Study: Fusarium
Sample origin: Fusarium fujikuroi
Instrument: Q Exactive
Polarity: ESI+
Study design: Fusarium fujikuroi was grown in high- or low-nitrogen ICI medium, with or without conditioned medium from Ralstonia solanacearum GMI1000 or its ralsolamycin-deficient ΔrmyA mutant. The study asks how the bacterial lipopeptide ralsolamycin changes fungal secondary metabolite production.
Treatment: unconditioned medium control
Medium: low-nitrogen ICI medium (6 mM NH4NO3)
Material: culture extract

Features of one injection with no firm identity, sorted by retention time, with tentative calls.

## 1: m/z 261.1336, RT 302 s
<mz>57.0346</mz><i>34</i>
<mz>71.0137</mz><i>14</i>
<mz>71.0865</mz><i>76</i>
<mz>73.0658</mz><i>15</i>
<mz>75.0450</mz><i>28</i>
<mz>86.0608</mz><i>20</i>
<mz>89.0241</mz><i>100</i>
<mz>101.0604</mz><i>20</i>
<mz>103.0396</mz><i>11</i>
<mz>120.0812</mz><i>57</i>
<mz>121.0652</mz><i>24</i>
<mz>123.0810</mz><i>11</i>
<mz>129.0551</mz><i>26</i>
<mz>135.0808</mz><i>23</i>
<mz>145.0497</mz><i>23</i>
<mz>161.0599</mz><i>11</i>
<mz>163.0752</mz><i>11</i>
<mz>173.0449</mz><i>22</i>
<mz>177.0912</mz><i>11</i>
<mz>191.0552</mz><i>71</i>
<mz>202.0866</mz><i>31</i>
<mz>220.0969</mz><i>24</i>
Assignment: By mass alone: 129.0551 C6H9O3+, 123.0810 C8H11O+, 120.0812 C8H10N+, 103.0396 C4H7O3+, 101.0604 C5H9O2+, 89.0241 C3H5O3+, 86.0608 C4H8NO+, 75.0450 C3H7O2+, 73.0658 C4H9O+, 71.0865 C5H11+, 71.0137 C3H3O2+.

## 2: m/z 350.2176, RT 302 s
<mz>73.0658</mz><i>21</i> (C4H9O+)
<mz>86.0972</mz><i>12</i>
<mz>101.0605</mz><i>48</i> (C5H9O2+)
<mz>105.0704</mz><i>21</i> (C8H9+)
<mz>111.0444</mz><i>14</i> (C6H7O2+)
<mz>113.0603</mz><i>29</i> (C6H9O2+)
<mz>115.0758</mz><i>30</i> (C6H11O2+)
<mz>117.0548</mz><i>17</i> (C5H9O3+)
<mz>120.0811</mz><i>21</i>
<mz>121.0653</mz><i>19</i> (C8H9O+)
<mz>129.0553</mz><i>12</i> (C6H9O3+)
<mz>165.0910</mz><i>17</i> (C10H13O2+)
<mz>229.0684</mz><i>14</i>
<mz>236.1281</mz><i>14</i> (C13H18NO3+)
<mz>269.1392</mz><i>13</i> (C14H21O5+ loss of C2H11NO2)
<mz>277.0685</mz><i>48</i>
<mz>285.1848</mz><i>15</i>
<mz>287.0554</mz><i>19</i>
<mz>304.0534</mz><i>53</i>
<mz>305.0567</mz><i>100</i>
<mz>306.0599</mz><i>14</i>
<mz>308.0221</mz><i>21</i>
Assignment: Ion formula probably C16H32NO7+. This spectrum alone may not be enough to confirm it. Estimated probability 0.57.

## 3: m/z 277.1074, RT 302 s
<mz>57.0346</mz><i>9</i> (C3H5O+)
<mz>69.0709</mz><i>7</i> (C5H9+)
<mz>73.0658</mz><i>21</i> (C4H9O+)
<mz>83.0500</mz><i>10</i> (C5H7O+)
<mz>87.0811</mz><i>6</i> (C5H11O+)
<mz>99.0448</mz><i>10</i> (C5H7O2+)
<mz>101.0240</mz><i>6</i> (C4H5O3+)
<mz>101.0604</mz><i>32</i> (C5H9O2+)
<mz>105.0705</mz><i>89</i> (C8H9+)
<mz>106.0739</mz><i>7</i>
<mz>111.0445</mz><i>65</i> (C6H7O2+)
<mz>115.0758</mz><i>86</i> (C6H11O2+)
<mz>117.0550</mz><i>18</i> (C5H9O3+)
<mz>129.0551</mz><i>30</i> (C6H9O3+)
<mz>131.0498</mz><i>7</i> (C9H7O+)
<mz>143.0707</mz><i>8</i> (C7H11O3+)
<mz>149.0230</mz><i>6</i> (C8H5O3+)
<mz>155.0703</mz><i>7</i> (C8H11O3+)
<mz>171.0653</mz><i>37</i> (C8H11O4+)
<mz>217.0497</mz><i>11</i> (C12H9O4+ loss of C3H8O)
<mz>243.1227</mz><i>100</i>
<mz>244.1261</mz><i>8</i>
Assignment: Ion formula probably C15H17O5+. Estimated probability 0.65.

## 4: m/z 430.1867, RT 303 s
<mz>170.0449</mz><i>11</i> (C7H8NO4+)
<mz>199.1123</mz><i>10</i> (C14H15O+)
<mz>227.1067</mz><i>35</i> (C15H15O2+)
<mz>228.1107</mz><i>6</i>
<mz>253.1214</mz><i>6</i>
<mz>255.1015</mz><i>100</i> (C16H15O3+)
<mz>256.1049</mz><i>18</i>
<mz>259.1330</mz><i>5</i> (C16H19O3+)
<mz>281.1168</mz><i>8</i> (C18H17O3+)
<mz>287.1280</mz><i>39</i> (C17H19O4+)
<mz>288.1314</mz><i>6</i>
<mz>334.1436</mz><i>9</i> (C21H20NO3+ loss of C2H8O4)
<mz>335.1253</mz><i>6</i>
<mz>352.1546</mz><i>12</i> (C21H22NO4+ loss of C2H6O3)
<mz>362.1385</mz><i>7</i> (C22H20NO4+ loss of CH8O3)
<mz>370.1654</mz><i>7</i> (C21H24NO5+ loss of C2H4O2)
<mz>380.1492</mz><i>10</i> (C22H22NO5+ loss of CH6O2)
<mz>384.1829</mz><i>5</i> (C22H26NO5+ loss of CH2O2)
<mz>396.1443</mz><i>7</i> (C22H22NO6+ loss of CH6O)
<mz>398.1601</mz><i>6</i> (C22H24NO6+ loss of CH4O)
Assignment: Likely formula C23H27NO7 ([M+H]+, ion C23H28NO7+). Estimated probability 0.81.

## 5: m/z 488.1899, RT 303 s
<mz>101.0602</mz><i>13</i> (C5H9O2+)
<mz>112.0373</mz><i>91</i> (C3H7NNaO2+)
<mz>117.0550</mz><i>29</i> (C5H9O3+)
<mz>155.0679</mz><i>13</i> (C6H12NaO3+)
<mz>174.0529</mz><i>23</i> (C8H9NNaO2+)
<mz>181.0350</mz><i>28</i> (C5H9O7+)
<mz>182.0425</mz><i>27</i> (C6H9NNaO4+)
<mz>187.0368</mz><i>46</i> (C9H8NaO3+)
<mz>201.0523</mz><i>35</i> (C10H10NaO3+)
<mz>208.0223</mz><i>26</i> (C7H7NNaO5+)
<mz>217.0506</mz><i>21</i> (C12H9O4+)
<mz>230.0543</mz><i>24</i>
<mz>236.0521</mz><i>16</i>
<mz>255.1219</mz><i>51</i> (C11H20NaO5+)
<mz>258.0734</mz><i>25</i> (C12H13NNaO4+)
<mz>262.0687</mz><i>54</i> (C11H13NNaO5+)
<mz>276.0840</mz><i>20</i> (C12H15NNaO5+)
<mz>302.1005</mz><i>39</i> (C14H17NNaO5+)
<mz>320.1106</mz><i>100</i> (C14H19NNaO6+)
<mz>321.1138</mz><i>16</i>
<mz>486.1724</mz><i>45</i>
<mz>488.1876</mz><i>43</i> (C23H31NNaO9+ precursor)
Assignment: Ion formula probably C23H31NNaO9+. Estimated probability 0.54.

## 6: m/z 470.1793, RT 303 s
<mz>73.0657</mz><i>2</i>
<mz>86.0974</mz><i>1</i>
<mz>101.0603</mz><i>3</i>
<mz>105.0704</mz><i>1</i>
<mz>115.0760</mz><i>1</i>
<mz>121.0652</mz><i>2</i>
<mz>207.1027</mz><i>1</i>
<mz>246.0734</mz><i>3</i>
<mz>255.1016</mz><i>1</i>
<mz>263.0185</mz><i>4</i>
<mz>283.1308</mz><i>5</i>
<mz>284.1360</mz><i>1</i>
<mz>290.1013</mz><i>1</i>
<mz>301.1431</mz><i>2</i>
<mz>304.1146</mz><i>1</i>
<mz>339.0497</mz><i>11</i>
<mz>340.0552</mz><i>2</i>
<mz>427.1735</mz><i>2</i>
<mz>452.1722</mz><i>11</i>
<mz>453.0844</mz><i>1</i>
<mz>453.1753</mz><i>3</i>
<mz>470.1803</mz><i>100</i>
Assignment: Precursor loses HNCO to 427.1735. By mass alone: 121.0652 C8H9O+, 115.0760 C6H11O2+, 105.0704 C8H9+, 101.0603 C5H9O2+, 86.0974 C5H12N+, 73.0657 C4H9O+.

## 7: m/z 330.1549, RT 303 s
<mz>101.0604</mz><i>6</i> (C5H9O2+)
<mz>105.0705</mz><i>100</i> (C8H9+)
<mz>106.0738</mz><i>9</i>
<mz>115.0758</mz><i>7</i> (C6H11O2+)
<mz>117.0549</mz><i>4</i> (C5H9O3+)
<mz>149.0599</mz><i>15</i> (C9H9O2+)
<mz>277.1071</mz><i>55</i> (C15H17O5+ loss of 2 H2O + NH3)
<mz>278.1103</mz><i>9</i>
<mz>287.0550</mz><i>16</i>
<mz>295.1178</mz><i>9</i> (C15H19O6+ loss of H2O + NH3)
Assignment: Ion formula probably C15H24NO7+. Estimated probability 0.56.

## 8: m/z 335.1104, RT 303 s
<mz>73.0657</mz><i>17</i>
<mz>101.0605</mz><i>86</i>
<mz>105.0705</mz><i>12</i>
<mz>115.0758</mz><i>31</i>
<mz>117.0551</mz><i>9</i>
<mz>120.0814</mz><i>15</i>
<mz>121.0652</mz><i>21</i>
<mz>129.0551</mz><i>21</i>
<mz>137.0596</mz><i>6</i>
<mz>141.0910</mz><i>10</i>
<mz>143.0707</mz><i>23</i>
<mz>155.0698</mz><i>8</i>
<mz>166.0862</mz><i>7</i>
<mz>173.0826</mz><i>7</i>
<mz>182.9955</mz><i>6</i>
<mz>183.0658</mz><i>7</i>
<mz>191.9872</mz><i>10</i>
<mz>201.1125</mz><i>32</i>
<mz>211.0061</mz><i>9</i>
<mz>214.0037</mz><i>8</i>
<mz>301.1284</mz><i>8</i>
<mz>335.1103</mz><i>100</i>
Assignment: By mass alone: 143.0707 C7H11O3+, 129.0551 C6H9O3+, 121.0652 C8H9O+, 120.0814 C8H10N+, 117.0551 C5H9O3+, 115.0758 C6H11O2+, 105.0705 C8H9+, 101.0605 C5H9O2+, 73.0657 C4H9O+.

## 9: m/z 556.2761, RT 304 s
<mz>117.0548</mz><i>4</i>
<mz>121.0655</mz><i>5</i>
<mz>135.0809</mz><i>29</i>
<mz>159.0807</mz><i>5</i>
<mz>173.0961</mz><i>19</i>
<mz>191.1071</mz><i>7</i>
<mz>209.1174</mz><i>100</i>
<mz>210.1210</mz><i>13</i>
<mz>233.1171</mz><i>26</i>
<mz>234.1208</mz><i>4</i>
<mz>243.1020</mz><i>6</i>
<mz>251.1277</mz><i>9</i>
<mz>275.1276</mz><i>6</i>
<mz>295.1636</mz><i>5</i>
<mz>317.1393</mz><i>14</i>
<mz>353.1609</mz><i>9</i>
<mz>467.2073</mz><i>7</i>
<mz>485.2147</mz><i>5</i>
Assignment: By mass alone: 135.0809 C9H11O+, 121.0655 C8H9O+.

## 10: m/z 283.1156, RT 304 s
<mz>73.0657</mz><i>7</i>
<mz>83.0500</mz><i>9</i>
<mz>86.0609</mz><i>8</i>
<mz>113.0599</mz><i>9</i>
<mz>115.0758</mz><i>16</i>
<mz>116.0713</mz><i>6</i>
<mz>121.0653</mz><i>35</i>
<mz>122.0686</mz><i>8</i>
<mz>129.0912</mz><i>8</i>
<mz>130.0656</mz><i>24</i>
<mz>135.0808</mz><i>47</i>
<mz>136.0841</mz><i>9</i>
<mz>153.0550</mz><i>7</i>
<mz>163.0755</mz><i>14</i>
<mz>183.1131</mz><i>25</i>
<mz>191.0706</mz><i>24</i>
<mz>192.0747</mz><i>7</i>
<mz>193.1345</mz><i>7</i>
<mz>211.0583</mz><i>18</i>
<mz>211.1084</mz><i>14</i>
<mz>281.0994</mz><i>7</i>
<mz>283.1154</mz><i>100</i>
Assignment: By mass alone: 130.0656 C9H8N+, 121.0653 C8H9O+, 116.0713 C5H10NO2+, 115.0758 C6H11O2+, 86.0609 C4H8NO+, 83.0500 C5H7O+, 73.0657 C4H9O+.

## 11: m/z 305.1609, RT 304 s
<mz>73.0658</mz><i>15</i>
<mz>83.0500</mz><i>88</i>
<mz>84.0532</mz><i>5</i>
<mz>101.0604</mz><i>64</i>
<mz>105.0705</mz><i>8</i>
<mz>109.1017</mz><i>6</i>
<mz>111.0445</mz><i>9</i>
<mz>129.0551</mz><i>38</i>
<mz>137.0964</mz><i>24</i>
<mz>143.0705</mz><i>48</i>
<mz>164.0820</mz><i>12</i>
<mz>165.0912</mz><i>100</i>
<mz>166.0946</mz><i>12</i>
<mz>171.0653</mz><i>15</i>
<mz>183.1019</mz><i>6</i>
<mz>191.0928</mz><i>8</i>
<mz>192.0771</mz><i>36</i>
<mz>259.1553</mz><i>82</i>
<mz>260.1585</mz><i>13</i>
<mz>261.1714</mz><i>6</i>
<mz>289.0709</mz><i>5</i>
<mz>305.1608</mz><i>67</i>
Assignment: Precursor loses CH2O2 to 259.1553. Tentative formulas, best first: C15H21N4O3+, score 0.78; C14H25O7+, score 0.22. Top candidate: [M+H]+ of C15H20N4O3. Under C15H21N4O3+: peaks explained: 261.1714 C14H21N4O+, 259.1553 C14H19N4O+, 192.0771 C9H10N3O2+, 191.0928 C9H11N4O+, 183.1019 C10H15O3+, 165.0912 C10H13O2+, 164.0820 C8H10N3O+, 143.0705 C7H11O3+, 137.0964 C9H13O+, 129.0551 C6H9O3+, 111.0445 C6H7O2+, 109.1017 C8H13+, 105.0705 C8H9+, 101.0604 C5H9O2+, 83.0500 C5H7O+, 73.0658 C4H9O+.

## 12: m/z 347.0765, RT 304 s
<mz>165.0913</mz><i>4</i>
<mz>303.0501</mz><i>100</i> (C15H11O7+ loss of C2H4O)
<mz>304.0535</mz><i>17</i>
<mz>347.0761</mz><i>28</i> (C17H15O8+ precursor)
Assignment: Ion formula probably C17H15O8+. A better scan would help confirm this. Estimated probability 0.75.

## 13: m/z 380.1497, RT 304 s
<mz>73.0659</mz><i>42</i> (C4H9O+)
<mz>86.0973</mz><i>42</i> (C5H12N+)
<mz>101.0605</mz><i>74</i> (C5H9O2+)
<mz>115.0759</mz><i>41</i> (C6H11O2+)
<mz>117.0552</mz><i>28</i> (C5H9O3+)
<mz>121.0652</mz><i>85</i> (C8H9O+)
<mz>139.0758</mz><i>34</i> (C8H11O2+)
<mz>143.0703</mz><i>33</i> (C7H11O3+)
<mz>165.0912</mz><i>83</i> (C10H13O2+)
<mz>170.0449</mz><i>32</i> (C7H8NO4+)
<mz>181.0865</mz><i>46</i> (C10H13O3+)
<mz>199.0570</mz><i>26</i>
<mz>204.1833</mz><i>23</i>
<mz>209.0969</mz><i>48</i> (C15H13O+)
<mz>211.1129</mz><i>37</i> (C15H15O+)
<mz>239.1063</mz><i>24</i> (C16H15O2+)
<mz>251.1068</mz><i>29</i> (C17H15O2+)
<mz>306.1480</mz><i>32</i>
<mz>316.1335</mz><i>26</i> (C21H18NO2+ loss of CH2O2 + H2O)
<mz>334.1447</mz><i>100</i> (C21H20NO3+ loss of CH2O2)
<mz>362.1361</mz><i>32</i>
<mz>380.1458</mz><i>45</i>
Assignment: Ion formula probably C22H22NO5+. A better scan would help confirm this. Estimated probability 0.80.

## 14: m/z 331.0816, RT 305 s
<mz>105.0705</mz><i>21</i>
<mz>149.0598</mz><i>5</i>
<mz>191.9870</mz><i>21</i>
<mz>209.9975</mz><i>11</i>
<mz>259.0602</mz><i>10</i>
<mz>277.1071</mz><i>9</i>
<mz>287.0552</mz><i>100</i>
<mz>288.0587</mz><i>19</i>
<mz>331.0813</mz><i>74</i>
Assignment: Tentative formulas, best first: C17H15O7+, score 0.90. Top candidate: [M+H]+ of C17H14O7. Under C17H15O7+: assigned ions: 287.0552 C15H11O6+, 259.0602 C14H11O5+, 149.0598 C9H9O2+, 105.0705 C8H9+.

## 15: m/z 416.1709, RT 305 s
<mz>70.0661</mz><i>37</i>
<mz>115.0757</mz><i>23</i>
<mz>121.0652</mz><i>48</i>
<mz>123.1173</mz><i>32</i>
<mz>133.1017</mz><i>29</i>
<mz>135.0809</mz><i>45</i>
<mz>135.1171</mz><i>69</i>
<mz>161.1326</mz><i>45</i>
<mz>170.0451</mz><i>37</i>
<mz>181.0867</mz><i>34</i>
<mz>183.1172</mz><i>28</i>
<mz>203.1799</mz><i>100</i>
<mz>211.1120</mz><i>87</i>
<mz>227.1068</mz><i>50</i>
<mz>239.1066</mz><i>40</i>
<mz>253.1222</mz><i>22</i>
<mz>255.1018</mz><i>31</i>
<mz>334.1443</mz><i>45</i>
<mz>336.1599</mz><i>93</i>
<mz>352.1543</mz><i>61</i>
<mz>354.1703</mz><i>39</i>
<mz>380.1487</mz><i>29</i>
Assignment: Probably not a sample metabolite as such: calcium adduct ion, CaC16H30N3O7+. Estimated probability 0.57.

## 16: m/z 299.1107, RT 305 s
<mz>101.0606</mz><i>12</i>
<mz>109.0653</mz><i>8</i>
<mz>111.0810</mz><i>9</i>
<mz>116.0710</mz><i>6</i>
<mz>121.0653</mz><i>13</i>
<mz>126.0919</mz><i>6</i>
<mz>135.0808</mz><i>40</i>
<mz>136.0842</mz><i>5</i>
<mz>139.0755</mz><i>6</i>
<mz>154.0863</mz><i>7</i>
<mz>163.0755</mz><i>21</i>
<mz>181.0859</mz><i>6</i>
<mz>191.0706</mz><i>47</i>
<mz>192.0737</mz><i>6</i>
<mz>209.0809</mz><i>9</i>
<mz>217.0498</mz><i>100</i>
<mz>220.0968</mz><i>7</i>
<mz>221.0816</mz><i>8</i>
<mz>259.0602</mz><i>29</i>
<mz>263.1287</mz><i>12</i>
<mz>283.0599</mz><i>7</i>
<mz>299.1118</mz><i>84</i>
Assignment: Ion formula probably C12H20NaO7+. This ion alone may not settle the call.

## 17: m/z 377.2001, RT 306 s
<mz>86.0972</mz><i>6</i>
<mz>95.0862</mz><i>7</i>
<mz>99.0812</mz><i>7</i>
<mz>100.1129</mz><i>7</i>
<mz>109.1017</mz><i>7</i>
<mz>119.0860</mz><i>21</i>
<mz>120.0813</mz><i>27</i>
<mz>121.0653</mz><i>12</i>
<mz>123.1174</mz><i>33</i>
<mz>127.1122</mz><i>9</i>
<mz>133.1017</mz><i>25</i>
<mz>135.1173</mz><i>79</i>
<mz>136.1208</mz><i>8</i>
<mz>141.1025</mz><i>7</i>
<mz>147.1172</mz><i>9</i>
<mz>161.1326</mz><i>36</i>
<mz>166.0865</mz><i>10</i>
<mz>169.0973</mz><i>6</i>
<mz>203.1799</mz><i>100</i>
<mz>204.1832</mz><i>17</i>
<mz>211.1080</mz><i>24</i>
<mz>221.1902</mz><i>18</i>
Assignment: By mass alone: 161.1326 C12H17+, 147.1172 C11H15+, 135.1173 C10H15+, 133.1017 C10H13+, 127.1122 C8H15O+, 123.1174 C9H15+, 121.0653 C8H9O+, 120.0813 C8H10N+, 119.0860 C9H11+, 109.1017 C8H13+, 100.1129 C6H14N+, 99.0812 C6H11O+, 95.0862 C7H11+, 86.0972 C5H12N+.

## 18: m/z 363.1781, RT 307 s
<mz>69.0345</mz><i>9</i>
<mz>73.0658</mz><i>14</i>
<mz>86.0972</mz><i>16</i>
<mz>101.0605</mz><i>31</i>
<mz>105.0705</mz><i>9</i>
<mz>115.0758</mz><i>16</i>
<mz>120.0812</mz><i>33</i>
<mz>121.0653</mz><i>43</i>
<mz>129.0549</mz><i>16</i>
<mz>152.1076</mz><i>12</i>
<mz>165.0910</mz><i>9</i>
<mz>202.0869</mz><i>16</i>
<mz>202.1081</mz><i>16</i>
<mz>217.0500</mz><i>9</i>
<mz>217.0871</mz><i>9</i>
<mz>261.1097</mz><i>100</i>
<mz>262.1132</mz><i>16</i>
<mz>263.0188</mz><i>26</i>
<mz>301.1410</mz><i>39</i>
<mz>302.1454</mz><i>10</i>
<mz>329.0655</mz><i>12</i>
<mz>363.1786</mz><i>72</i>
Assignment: By mass alone: 152.1076 C9H14NO+, 129.0549 C6H9O3+, 121.0653 C8H9O+, 120.0812 C8H10N+, 115.0758 C6H11O2+, 105.0705 C8H9+, 101.0605 C5H9O2+, 86.0972 C5H12N+, 73.0658 C4H9O+, 69.0345 C4H5O+.

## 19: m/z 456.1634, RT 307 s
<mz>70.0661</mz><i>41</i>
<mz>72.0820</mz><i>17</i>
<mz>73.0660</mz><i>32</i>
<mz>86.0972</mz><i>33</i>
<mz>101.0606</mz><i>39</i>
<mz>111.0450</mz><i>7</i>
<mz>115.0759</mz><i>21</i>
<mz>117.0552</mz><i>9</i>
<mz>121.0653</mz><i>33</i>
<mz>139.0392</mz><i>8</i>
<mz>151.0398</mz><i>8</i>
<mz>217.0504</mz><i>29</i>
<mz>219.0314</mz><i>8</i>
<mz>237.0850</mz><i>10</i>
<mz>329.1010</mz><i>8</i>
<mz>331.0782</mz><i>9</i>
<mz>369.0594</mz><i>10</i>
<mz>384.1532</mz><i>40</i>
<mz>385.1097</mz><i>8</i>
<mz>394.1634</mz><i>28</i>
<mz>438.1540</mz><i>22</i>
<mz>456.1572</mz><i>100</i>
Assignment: Precursor loses H2O to 438.1540. By mass alone: 121.0653 C8H9O+, 117.0552 C5H9O3+, 115.0759 C6H11O2+, 111.0450 C6H7O2+, 101.0606 C5H9O2+, 86.0972 C5H12N+, 70.0661 C4H8N+.

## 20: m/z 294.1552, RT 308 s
<mz>57.0346</mz><i>6</i> (C3H5O+)
<mz>73.0658</mz><i>8</i> (C4H9O+)
<mz>101.0604</mz><i>33</i> (C5H9O2+)
<mz>105.0705</mz><i>58</i> (C8H9+)
<mz>115.0758</mz><i>16</i> (C6H11O2+)
<mz>117.0550</mz><i>100</i> (C5H9O3+)
<mz>118.0584</mz><i>6</i>
<mz>120.0814</mz><i>8</i>
<mz>121.0289</mz><i>8</i> (C7H5O2+)
<mz>135.0656</mz><i>28</i> (C5H11O4+)
<mz>135.0810</mz><i>20</i> (C9H11O+)
<mz>143.0706</mz><i>65</i> (C7H11O3+)
<mz>154.0840</mz><i>9</i>
<mz>163.0752</mz><i>6</i> (C10H11O2+)
<mz>172.0972</mz><i>8</i> (C8H14NO3+)
<mz>182.0792</mz><i>37</i>
<mz>182.9957</mz><i>6</i>
<mz>191.0708</mz><i>7</i> (C11H11O3+)
<mz>230.1174</mz><i>9</i>
<mz>255.1201</mz><i>10</i>
<mz>259.1176</mz><i>22</i> (C12H19O6+ loss of H2O + NH3)
<mz>277.1063</mz><i>11</i>
Assignment: Ion formula probably C12H24NO7+. This ion alone may not settle the call. Estimated probability 0.57.

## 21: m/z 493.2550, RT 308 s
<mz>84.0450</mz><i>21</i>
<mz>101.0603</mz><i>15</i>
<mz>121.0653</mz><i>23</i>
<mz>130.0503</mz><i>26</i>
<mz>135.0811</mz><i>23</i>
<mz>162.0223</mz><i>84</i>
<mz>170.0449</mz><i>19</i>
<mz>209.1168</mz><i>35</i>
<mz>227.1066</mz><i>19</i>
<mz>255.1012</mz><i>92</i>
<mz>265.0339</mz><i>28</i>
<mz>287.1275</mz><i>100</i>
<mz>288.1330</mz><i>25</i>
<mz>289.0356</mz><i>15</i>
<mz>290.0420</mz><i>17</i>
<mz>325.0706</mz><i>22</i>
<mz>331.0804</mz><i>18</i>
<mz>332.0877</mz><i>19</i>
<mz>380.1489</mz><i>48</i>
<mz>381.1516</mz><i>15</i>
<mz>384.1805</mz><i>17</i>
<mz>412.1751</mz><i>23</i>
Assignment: By mass alone: 135.0811 C9H11O+, 130.0503 C5H8NO3+, 121.0653 C8H9O+, 101.0603 C5H9O2+, 84.0450 C4H6NO+. Tentative formulas, best first: C25H37N2O8+, score 0.27.

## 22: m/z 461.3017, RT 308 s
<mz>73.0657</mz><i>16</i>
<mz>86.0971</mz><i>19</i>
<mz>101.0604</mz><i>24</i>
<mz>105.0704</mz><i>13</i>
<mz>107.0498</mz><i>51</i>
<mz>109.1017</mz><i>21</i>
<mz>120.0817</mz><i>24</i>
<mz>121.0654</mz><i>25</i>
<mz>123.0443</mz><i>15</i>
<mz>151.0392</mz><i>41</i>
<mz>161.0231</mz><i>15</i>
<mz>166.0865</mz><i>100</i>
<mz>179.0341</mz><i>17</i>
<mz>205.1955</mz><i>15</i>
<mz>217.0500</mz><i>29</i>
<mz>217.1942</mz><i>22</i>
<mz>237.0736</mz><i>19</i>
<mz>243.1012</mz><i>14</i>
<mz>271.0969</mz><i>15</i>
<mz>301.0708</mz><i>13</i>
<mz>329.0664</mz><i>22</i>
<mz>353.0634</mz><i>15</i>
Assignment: By mass alone: 123.0443 C7H7O2+, 121.0654 C8H9O+, 120.0817 C8H10N+, 109.1017 C8H13+, 107.0498 C7H7O+, 105.0704 C8H9+, 101.0604 C5H9O2+, 86.0971 C5H12N+, 73.0657 C4H9O+. Tentative formulas, best first: C26H41N2O5+, score 0.15.
